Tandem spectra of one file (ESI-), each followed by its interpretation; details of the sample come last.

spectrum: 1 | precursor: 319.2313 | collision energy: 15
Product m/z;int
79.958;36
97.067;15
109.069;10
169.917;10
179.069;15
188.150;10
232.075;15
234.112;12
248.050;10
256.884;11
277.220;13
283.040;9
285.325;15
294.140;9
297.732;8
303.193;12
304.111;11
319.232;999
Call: Neutral losses: C2H2O to 277.220. Elutes at 483 s.

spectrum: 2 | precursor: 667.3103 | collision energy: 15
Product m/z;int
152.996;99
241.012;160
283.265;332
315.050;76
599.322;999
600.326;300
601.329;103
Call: Probably LPI 18:0, C27H53O12P, as [M-H+HCOONa]-. This ion alone may not settle the call. Elutes at 491 s.

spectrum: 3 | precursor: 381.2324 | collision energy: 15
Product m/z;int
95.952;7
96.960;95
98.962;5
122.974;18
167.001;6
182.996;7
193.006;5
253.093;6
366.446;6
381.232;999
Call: Ion C18H37O6S-, likely [M+CH3COO]- of C16H34O4S; structure open. This ion alone may not settle the call. Elutes at 496 s.

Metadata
MS platform: Waters SYNAPT G2-S
